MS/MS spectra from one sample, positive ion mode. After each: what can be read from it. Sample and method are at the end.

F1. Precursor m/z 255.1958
81.0701 (193) C6H9+; 93.0700 (210) C7H9+; 95.0856 (424) C7H11+; 98.9842 (1000); 99.0805 (301) C6H11O+; 107.0856 (510) C8H11+; 109.1012 (657) C8H13+; 111.0805 (202) C7H11O+; 113.0597 (206) C6H9O2+; 119.0855 (237) C9H11+; 121.1012 (990); 123.0804 (584); 123.1168 (190) C9H15+; 133.1012 (210); 135.1169 (326) C10H15+; 137.0962 (412) C9H13O+; 139.1117 (222) C9H15O+; 151.1118 (302) C10H15O+; 159.1170 (242) C12H15+; 161.1326 (333) C12H17+; 177.1274 (281) C12H17O+; 177.1637 (245) C13H21+; 179.1431 (283) C12H19O+; 191.1796 (682) C14H23+; 195.1376 (166) C12H19O2+; 209.1533 (235) C13H21O2+; 219.1745 (433) C15H23O+; 237.1850 (941) C15H25O2+
Annotation?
C15H27O3+; most likely C15H26O3 as [M+H]+. No structure assigned. Eluted at 559 s.

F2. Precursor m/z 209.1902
81.0701 (356) C6H9+; 83.0857 (271) C6H11+; 85.0286 (215); 85.0649 (216) C5H9O+; 93.0700 (630) C7H9+; 95.0856 (860) C7H11+; 99.0441 (206); 107.0856 (1000) C8H11+; 109.0649 (240) C7H9O+; 109.1013 (514) C8H13+; 111.0805 (266) C7H11O+; 121.1013 (582); 123.1169 (214) C9H15+; 125.0962 (559) C8H13O+; 131.0857 (272); 133.1012 (428); 135.0805 (312); 135.1169 (865) C10H15+; 149.0963 (372); 149.1326 (483) C11H17+; 153.0913 (223); 153.1275 (804) C10H17O+; 163.0279 (567); 163.1482 (303) C12H19+; 173.1327 (339); 191.1432 (462); 191.1796 (335) C14H23+; 209.1899 (992) C14H25O+ precursor
Identity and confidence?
Composition C14H25O+; not identified further. Eluted at 570 s.
Ranked candidates for C14H26O2 [M+H-H2O]+: 2,4,7,9-Tetramethyl-5-decyne-4,7-diol, CC(C)CC(C)(O)C#CC(C)(O)CC(C)C, p=30% | none of these, p=70%

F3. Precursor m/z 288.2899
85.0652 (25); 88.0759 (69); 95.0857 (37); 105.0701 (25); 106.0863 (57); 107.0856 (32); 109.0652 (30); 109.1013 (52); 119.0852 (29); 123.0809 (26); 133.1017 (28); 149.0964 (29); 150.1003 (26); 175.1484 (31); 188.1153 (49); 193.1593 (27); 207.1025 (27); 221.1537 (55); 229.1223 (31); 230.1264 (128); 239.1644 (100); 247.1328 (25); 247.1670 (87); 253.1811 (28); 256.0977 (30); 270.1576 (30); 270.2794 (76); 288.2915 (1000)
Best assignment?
Ion formula probably C17H38NO2+. Eluted at 569 s.

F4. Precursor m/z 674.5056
81.0702 (29); 85.0649 (25); 93.0699 (21); 95.0492 (36); 97.0650 (35); 99.0440 (32); 99.0805 (51) C6H11O+; 101.0961 (40); 107.0857 (28); 109.0646 (33); 111.0804 (26); 115.0754 (139) C6H11O2+; 117.0910 (1000) C6H13O2+; 123.0803 (30); 125.0967 (22); 133.1011 (24); 145.1012 (20); 149.0967 (23); 165.0906 (22); 167.1065 (24); 175.1330 (381) C9H19O3+; 233.1750 (117) C12H25O4+; 291.2166 (31)
What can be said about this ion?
[M+NH4]+ of C33H68O12; best candidate, uncertain: PPG (11), CC(O)COC(C)COC(C)COC(C)COC(C)COC(C)COC(C)COC(C)COC(C)COC(C)COC(C)CO. Class: Organooxygen compounds. Eluted at 573 s.
Ranked candidates for C33H68O12 [M+NH4]+: PPG (11), CC(O)COC(C)COC(C)COC(C)COC(C)COC(C)COC(C)COC(C)COC(C)COC(C)COC(C)CO, p=68% | none of these, p=32%

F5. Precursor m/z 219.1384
81.0689 (369) C6H9+; 91.0531 (164); 93.0688 (284); 95.0844 (392); 99.0793 (231); 105.0700 (571) C8H9+; 107.0856 (371) C8H11+; 109.1013 (363) C8H13+; 119.0856 (742) C9H11+; 121.1012 (653); 131.0855 (379) C10H11+; 133.1012 (403); 135.1168 (284) C10H15+; 145.1012 (898) C11H13+; 147.1169 (432) C11H15+; 159.1170 (925) C12H15+; 161.0962 (161) C11H13O+; 161.1326 (581) C12H17+; 163.1118 (329) C11H15O+; 173.1326 (714) C13H17+; 175.1482 (574) C13H19+; 177.1275 (497) C12H17O+; 177.1637 (306); 191.1433 (192) C13H19O+; 191.1794 (221); 201.1276 (185) C14H17O+; 201.1637 (1000); 219.1390 (771) C14H19O2+ precursor
What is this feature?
Composition C14H19O2+; not identified further. Eluted at 577 s.

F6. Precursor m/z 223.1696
81.0700 (152) C6H9+; 93.0699 (91) C7H9+; 95.0855 (169) C7H11+; 105.0699 (102) C8H9+; 107.0855 (177) C8H11+; 109.1012 (91) C8H13+; 119.0855 (56) C9H11+; 121.1011 (245); 123.1168 (61) C9H15+; 131.0855 (53); 135.0804 (49); 135.1167 (65) C10H15+; 137.1324 (125) C10H17+; 145.1012 (114) C11H13+; 147.1168 (271) C11H15+; 149.0233 (445); 149.0961 (110); 153.0910 (54) C9H13O2+; 153.1273 (76) C10H17O+; 163.1118 (92) C11H15O+; 163.1481 (65) C12H19+; 165.1274 (213) C11H17O+; 167.1066 (45) C10H15O2+; 177.0546 (85); 177.1637 (114) C13H21+; 187.1480 (87) C14H19+; 205.1587 (280) C14H21O+; 223.1693 (1000) C14H23O2+ precursor
Best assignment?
Composition C14H23O2+; not identified further. Eluted at 560 s.

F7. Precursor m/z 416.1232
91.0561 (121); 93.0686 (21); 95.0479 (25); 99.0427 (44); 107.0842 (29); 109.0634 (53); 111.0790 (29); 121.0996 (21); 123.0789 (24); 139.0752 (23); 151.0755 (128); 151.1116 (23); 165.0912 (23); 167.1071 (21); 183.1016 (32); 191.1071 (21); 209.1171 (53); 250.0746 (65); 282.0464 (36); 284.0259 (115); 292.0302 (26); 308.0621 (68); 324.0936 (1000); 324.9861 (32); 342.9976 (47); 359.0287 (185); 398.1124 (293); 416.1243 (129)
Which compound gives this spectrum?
Neutral losses: H2O to 398.1124. By mass alone: 151.0755 C9H11O2+. Eluted at 563 s.

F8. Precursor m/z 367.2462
81.0701 (38) C6H9+; 85.0649 (44) C5H9O+; 89.0598 (121); 93.0699 (51) C7H9+; 95.0492 (46) C6H7O+; 95.0857 (47) C7H11+; 97.0648 (33) C6H9O+; 99.0441 (76) C5H7O2+; 107.0856 (55) C8H11+; 109.0648 (64) C7H9O+; 109.1014 (47) C8H13+; 111.0805 (44) C7H11O+; 119.0856 (42) C9H11+; 121.1012 (42); 123.0805 (61); 125.0962 (48) C8H13O+; 133.1012 (45); 135.0803 (41); 137.0963 (37) C9H13O+; 139.0755 (34) C8H11O2+; 145.1016 (39) C11H13+; 145.1224 (75) C8H17O2+; 146.1259 (46); 148.0248 (36); 149.0962 (40); 165.0910 (46) C10H13O2+; 331.1895 (46); 367.2463 (1000) C21H35O5+ precursor
Which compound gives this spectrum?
Ion formula probably C21H35O5+. Eluted at 577 s.

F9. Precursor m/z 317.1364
81.0701 (90) C6H9+; 85.0649 (119) C5H9O+; 93.0700 (123) C7H9+; 95.0492 (98) C6H7O+; 95.0855 (130) C7H11+; 99.0442 (178) C5H7O2+; 105.0701 (96) C8H9+; 107.0856 (152) C8H11+; 109.0649 (235) C7H9O+; 109.1013 (94) C8H13+; 111.0805 (110) C7H11O+; 119.0855 (128) C9H11+; 123.0805 (122); 125.0961 (96) C8H13O+; 133.1011 (112); 135.0804 (140); 145.1011 (121) C11H13+; 147.0805 (100) C10H11O+; 159.1170 (97) C12H15+; 161.0961 (142) C11H13O+; 171.1168 (94) C13H15+; 175.1119 (96) C12H15O+; 257.1543 (106); 259.1310 (175) C14H20NaO3+; 271.1693 (116); 299.1643 (198); 299.2010 (175); 317.1362 (1000) C16H22NaO5+ precursor
Which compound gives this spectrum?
C16H22NaO5+; most likely C16H22O5 as [M+Na]+. No structure assigned. A better scan would help confirm this. Eluted at 559 s.

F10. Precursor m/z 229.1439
81.0701 (410) C6H9+; 83.0857 (372) C6H11+; 93.0699 (216) C7H9+; 95.0494 (237) C6H7O+; 95.0856 (715) C7H11+; 97.1013 (414) C7H13+; 99.0442 (267) C5H7O2+; 105.0700 (244) C8H9+; 107.0857 (260) C8H11+; 109.0648 (234) C7H9O+; 109.1013 (473) C8H13+; 111.0803 (154) C7H11O+; 119.0855 (213) C9H11+; 123.0804 (341); 125.0961 (255) C8H13O+; 131.0858 (149) C10H11+; 133.1012 (243); 135.0808 (181); 137.1324 (264) C10H17+; 141.0911 (505) C8H13O2+; 145.1011 (149) C11H13+; 155.1430 (467) C10H19O+; 169.1012 (229); 183.1167 (349); 187.1115 (260); 197.1537 (465); 211.1121 (325); 229.1433 (1000) C12H21O4+ precursor
Which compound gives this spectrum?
Ion formula probably C12H21O4+. Eluted at 575 s.

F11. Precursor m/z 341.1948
81.0701 (28) C6H9+; 93.0700 (35) C7H9+; 95.0492 (32) C6H7O+; 95.0856 (47) C7H11+; 97.0648 (25) C6H9O+; 99.0440 (27) C5H7O2+; 105.0699 (26) C8H9+; 107.0856 (42) C8H11+; 109.0648 (42) C7H9O+; 109.1013 (25) C8H13+; 111.0805 (37) C7H11O+; 119.0857 (31) C9H11+; 121.1013 (25); 123.0804 (31); 131.0857 (21) C10H11+; 133.1013 (30); 135.0805 (42); 145.1011 (22) C11H13+; 149.0963 (26); 153.0910 (30) C9H13O2+; 161.0963 (21) C11H13O+; 165.0912 (25) C10H13O2+; 167.1065 (22) C10H15O2+; 195.1016 (153) C11H15O3+; 209.1537 (179) C13H21O2+; 227.1272 (62) C12H19O4+; 305.1737 (35); 341.1947 (1000) C18H29O6+ precursor
Annotation?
C18H29O6+; most likely C18H28O6 as [M+H]+. No structure assigned. Eluted at 574 s.

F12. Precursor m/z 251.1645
81.0701 (217) C6H9+; 93.0700 (355) C7H9+; 95.0855 (274) C7H11+; 98.9842 (1000); 99.0441 (350) C5H7O2+; 105.0700 (287) C8H9+; 107.0856 (426) C8H11+; 109.0649 (284) C7H9O+; 109.1013 (416) C8H13+; 119.0856 (297) C9H11+; 121.1012 (266); 123.0804 (400); 123.1169 (224) C9H15+; 131.0856 (263) C10H11+; 133.1012 (415); 135.0805 (412); 145.1012 (302) C11H13+; 147.1169 (316) C11H15+; 149.0963 (258); 159.1170 (263) C12H15+; 173.1327 (374) C13H17+; 175.1119 (328) C12H15O+; 177.0912 (252) C11H13O2+; 191.1431 (647) C13H19O+; 215.1433 (274) C15H19O+; 219.1382 (360) C14H19O2+; 233.1537 (915) C15H21O2+; 251.1649 (896) C15H23O3+ precursor
Annotation?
Composition C15H23O3+; not identified further. Eluted at 564 s.

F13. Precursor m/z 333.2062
81.0700 (153) C6H9+; 85.0649 (197) C5H9O+; 93.0699 (219) C7H9+; 95.0492 (198) C6H7O+; 95.0856 (177) C7H11+; 98.9842 (442); 99.0441 (368) C5H7O2+; 107.0856 (240) C8H11+; 109.0648 (295) C7H9O+; 111.0804 (185) C7H11O+; 119.0856 (178) C9H11+; 121.0649 (164) C8H9O+; 123.0804 (219); 125.0961 (359) C8H13O+; 133.1012 (185); 135.0804 (279); 139.0753 (156) C8H11O2+; 145.1012 (202) C11H13+; 147.0805 (177) C10H11O+; 149.0962 (181); 151.1118 (302) C10H15O+; 159.1168 (175) C12H15+; 161.0961 (178) C11H13O+; 165.0911 (223) C10H13O2+; 187.1116 (153) C13H15O+; 297.1851 (222) C20H25O2+; 315.1958 (390) C20H27O3+; 333.2047 (1000) C20H29O4+ precursor
What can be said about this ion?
Composition C20H29O4+; not identified further. Eluted at 565 s.

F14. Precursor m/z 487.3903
84.0810 (306) C5H10N+; 85.0650 (158) C5H9O+; 93.0700 (204) C7H9+; 95.0492 (142) C6H7O+; 95.0856 (248) C7H11+; 99.0441 (239) C5H7O2+; 105.0700 (155) C8H9+; 107.0855 (224) C8H11+; 109.0649 (234) C7H9O+; 109.1014 (159) C8H13+; 111.0804 (160) C7H11O+; 119.0856 (611) C9H11+; 121.1012 (169); 123.0805 (186); 125.0963 (142) C8H13O+; 133.1012 (648); 135.0805 (142); 145.1010 (139) C11H13+; 147.1169 (373) C11H15+; 149.0964 (159); 159.1168 (147) C12H15+; 200.1280 (352) C10H18NO3+; 203.1799 (251) C15H23+; 217.1550 (575) C10H21N2O3+; 229.1551 (842) C11H21N2O3+; 285.2173 (603) C15H29N2O3+; 297.2175 (167) C16H29N2O3+; 487.3903 (1000) C30H51N2O3+ precursor
Best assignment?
Ion formula probably C30H51N2O3+. Eluted at 567 s.

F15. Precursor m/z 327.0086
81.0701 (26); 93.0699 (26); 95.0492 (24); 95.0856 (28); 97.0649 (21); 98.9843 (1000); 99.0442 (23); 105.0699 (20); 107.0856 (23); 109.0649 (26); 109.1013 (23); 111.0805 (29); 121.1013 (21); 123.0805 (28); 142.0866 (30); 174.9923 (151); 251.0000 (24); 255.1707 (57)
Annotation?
Ion formula probably C9H19Cl3O4P+. Eluted at 566 s.
Ranked candidates for C9H18Cl3O4P [M+H]+: Tris(2-chloropropyl) phosphate, CC(Cl)COP(=O)(OCC(C)Cl)OCC(C)Cl, p=36% | Tris(1-chloro-2-propyl)phosphate, CC(CCl)OP(=O)(OC(C)CCl)OC(C)CCl, p=17% | bis(1-chloropropan-2-yl) 2-chloropropyl phosphate, CC(Cl)COP(=O)(OC(C)CCl)OC(C)CCl, p=6% | 1-chloropropan-2-yl bis(2-chloropropyl) phosphate, CC(Cl)COP(=O)(OCC(C)Cl)OC(C)CCl, p=4% | Tris(3-chloropropyl) phosphate, O=P(OCCCCl)(OCCCCl)OCCCCl, p=4% | none of these, p=33%

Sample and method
Source given for the study: environmental samples
MS platform: Q Exactive
Preparation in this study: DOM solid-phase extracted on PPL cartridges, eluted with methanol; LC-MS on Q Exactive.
Extract: PPL solid-phase extraction, methanol
Material: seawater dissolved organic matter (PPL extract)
Setting: water depth 12 m
Study: DOM - Patagonia Fjord
Accession: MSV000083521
